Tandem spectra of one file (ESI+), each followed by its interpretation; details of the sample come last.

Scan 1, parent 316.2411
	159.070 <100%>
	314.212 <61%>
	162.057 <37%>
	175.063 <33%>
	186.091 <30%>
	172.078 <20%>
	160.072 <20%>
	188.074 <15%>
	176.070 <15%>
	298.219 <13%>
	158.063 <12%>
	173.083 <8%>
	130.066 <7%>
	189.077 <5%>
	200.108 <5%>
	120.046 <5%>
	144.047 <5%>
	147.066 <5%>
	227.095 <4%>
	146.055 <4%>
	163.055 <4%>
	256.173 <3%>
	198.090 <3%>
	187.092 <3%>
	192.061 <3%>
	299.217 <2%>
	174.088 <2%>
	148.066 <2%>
Likely magnesium adduct ion: MgC16H33N2ONa+. RT 5.2 min.

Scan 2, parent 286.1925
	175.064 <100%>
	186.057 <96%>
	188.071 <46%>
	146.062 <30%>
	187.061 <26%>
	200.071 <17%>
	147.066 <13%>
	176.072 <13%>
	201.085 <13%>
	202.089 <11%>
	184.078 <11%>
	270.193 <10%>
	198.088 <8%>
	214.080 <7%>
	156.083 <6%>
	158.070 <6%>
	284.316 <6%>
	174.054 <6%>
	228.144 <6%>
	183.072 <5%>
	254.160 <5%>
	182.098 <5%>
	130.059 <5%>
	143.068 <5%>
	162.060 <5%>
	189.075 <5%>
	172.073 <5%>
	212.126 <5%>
Likely calcium adduct ion: CaC13H30N2O2+. RT 5.4 min.

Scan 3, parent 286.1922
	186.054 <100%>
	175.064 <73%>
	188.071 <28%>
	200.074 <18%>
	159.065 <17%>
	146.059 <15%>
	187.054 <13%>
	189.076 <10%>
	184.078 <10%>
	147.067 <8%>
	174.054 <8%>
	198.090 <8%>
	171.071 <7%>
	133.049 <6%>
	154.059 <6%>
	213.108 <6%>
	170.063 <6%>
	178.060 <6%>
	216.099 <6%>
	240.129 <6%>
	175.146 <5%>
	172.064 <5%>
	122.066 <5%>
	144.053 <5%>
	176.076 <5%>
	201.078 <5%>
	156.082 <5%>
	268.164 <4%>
Likely calcium adduct ion: CaC13H30N2O2+. RT 5.7 min.

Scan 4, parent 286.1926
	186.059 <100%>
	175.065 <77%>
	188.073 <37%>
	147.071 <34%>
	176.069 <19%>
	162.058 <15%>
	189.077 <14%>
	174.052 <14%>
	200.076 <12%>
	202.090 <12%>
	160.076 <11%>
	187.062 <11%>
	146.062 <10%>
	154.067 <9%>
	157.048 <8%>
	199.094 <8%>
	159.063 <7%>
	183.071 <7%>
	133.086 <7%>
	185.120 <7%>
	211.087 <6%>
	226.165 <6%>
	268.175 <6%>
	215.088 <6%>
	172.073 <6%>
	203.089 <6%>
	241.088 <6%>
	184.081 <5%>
Likely calcium adduct ion: CaC15H29NNa+. RT 6.1 min.

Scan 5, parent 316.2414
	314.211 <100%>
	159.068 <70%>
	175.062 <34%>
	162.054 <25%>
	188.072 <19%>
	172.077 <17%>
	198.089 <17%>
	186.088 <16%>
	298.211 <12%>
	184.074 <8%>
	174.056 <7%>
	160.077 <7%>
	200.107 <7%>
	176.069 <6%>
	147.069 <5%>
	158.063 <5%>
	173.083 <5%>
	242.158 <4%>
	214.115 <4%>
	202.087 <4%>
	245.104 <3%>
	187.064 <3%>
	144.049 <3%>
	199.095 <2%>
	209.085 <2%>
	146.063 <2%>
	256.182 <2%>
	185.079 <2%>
Likely calcium adduct ion: CaC15H36N2O2+. A better scan would help confirm this. RT 5.1 min.

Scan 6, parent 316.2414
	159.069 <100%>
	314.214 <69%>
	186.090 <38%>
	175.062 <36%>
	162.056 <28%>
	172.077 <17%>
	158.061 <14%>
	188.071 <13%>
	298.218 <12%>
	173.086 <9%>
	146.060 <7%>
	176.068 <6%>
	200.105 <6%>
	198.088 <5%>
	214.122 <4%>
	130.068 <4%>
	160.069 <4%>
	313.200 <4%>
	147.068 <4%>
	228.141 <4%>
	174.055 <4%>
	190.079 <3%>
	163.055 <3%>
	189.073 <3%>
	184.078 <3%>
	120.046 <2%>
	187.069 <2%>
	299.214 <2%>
Likely magnesium adduct ion: MgC16H33N2ONa+. RT 5.2 min.

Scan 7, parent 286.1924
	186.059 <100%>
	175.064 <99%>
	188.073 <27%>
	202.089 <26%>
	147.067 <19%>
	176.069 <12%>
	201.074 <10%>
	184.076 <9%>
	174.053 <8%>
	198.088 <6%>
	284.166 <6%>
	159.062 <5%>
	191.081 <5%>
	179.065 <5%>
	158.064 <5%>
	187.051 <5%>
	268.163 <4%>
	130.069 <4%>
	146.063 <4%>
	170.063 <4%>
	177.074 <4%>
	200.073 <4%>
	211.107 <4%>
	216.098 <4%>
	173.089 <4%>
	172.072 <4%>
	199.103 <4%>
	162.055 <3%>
Likely calcium adduct ion: CaC15H29NNa+. RT 5.9 min.

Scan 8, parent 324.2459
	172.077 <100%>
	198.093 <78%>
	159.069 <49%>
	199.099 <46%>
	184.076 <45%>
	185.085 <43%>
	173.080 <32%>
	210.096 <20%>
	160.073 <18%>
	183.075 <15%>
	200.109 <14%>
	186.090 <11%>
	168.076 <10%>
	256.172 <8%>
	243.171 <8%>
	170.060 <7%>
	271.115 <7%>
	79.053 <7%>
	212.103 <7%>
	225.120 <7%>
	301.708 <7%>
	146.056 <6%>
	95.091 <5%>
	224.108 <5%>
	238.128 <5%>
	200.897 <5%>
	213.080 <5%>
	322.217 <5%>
Likely calcium adduct ion: CaC17H36N2O+. RT 5.1 min.

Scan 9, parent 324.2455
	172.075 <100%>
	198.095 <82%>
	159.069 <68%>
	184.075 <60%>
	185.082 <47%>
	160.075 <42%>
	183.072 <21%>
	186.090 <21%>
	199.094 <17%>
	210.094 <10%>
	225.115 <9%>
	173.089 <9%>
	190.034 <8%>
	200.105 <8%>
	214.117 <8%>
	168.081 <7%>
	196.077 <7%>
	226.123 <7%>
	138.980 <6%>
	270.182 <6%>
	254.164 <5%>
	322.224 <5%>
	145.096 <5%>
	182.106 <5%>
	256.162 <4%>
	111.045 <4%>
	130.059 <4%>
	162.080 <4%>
Likely calcium adduct ion: CaC17H36N2O+. RT 5.2 min.

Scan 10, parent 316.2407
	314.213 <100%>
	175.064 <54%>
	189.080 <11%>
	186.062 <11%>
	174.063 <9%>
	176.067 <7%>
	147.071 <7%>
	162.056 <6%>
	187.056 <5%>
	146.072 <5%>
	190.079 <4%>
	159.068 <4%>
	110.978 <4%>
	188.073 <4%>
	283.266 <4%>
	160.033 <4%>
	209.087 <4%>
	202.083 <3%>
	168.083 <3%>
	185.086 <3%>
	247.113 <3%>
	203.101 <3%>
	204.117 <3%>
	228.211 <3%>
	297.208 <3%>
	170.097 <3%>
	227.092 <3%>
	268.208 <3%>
Likely calcium adduct ion: CaC15H36N2O2+. A better scan would help confirm this. RT 5.3 min.

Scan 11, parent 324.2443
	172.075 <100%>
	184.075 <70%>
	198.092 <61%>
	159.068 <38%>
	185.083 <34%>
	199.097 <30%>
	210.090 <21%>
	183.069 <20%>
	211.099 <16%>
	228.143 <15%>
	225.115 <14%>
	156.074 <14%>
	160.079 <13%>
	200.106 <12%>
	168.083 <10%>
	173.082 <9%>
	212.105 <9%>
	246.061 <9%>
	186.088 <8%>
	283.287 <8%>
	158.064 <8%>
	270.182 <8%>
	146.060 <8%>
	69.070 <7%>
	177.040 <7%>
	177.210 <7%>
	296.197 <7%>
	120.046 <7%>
Likely calcium adduct ion: CaC17H36N2O+. RT 5.1 min.

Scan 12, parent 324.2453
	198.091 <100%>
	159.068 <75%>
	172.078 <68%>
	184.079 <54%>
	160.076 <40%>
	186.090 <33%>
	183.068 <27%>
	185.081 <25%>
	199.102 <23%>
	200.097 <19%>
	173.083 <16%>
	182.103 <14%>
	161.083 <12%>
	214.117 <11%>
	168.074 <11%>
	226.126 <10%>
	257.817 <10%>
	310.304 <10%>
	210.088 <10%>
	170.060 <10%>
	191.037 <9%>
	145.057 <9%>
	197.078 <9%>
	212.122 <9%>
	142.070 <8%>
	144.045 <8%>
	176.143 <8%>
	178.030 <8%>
Likely calcium adduct ion: CaC17H36N2O+. RT 5.1 min.

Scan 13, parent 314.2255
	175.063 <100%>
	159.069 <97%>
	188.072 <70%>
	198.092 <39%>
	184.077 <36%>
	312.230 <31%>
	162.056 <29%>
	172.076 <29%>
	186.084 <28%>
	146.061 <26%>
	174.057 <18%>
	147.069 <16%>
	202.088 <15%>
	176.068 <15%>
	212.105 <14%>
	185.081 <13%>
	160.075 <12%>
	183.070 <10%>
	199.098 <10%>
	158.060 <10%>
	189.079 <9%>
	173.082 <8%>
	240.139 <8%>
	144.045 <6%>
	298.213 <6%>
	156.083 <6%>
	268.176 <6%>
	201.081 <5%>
Likely magnesium adduct ion: MgC16H31N2ONa+. RT 5.0 min.

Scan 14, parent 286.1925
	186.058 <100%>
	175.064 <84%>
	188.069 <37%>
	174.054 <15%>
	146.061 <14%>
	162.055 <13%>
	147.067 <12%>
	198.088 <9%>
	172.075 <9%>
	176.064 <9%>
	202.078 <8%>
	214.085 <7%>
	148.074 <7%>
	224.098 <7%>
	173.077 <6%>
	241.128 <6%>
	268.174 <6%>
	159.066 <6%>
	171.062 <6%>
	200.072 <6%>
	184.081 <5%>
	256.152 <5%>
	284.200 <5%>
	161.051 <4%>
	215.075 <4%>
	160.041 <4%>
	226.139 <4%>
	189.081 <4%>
Likely calcium adduct ion: CaC13H30N2O2+. RT 5.9 min.

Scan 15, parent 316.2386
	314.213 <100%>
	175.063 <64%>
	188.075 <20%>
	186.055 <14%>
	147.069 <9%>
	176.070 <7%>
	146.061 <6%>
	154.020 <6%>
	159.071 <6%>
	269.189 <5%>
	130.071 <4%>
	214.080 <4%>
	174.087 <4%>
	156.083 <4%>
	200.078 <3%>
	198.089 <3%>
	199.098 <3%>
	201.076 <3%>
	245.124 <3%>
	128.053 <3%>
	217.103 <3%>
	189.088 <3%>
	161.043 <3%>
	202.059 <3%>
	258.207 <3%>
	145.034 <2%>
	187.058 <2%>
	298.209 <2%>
Likely calcium adduct ion: CaC15H36N2O2+. A better scan would help confirm this. RT 5.4 min.

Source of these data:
Organism or sample type: Pseudomonas aeruginosa
Acquired on: microTOF LC
Preparation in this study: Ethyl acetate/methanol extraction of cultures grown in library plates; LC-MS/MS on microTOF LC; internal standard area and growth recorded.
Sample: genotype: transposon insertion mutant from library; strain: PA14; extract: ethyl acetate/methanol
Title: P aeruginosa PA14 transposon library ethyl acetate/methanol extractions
Tags: proteomics
Accession: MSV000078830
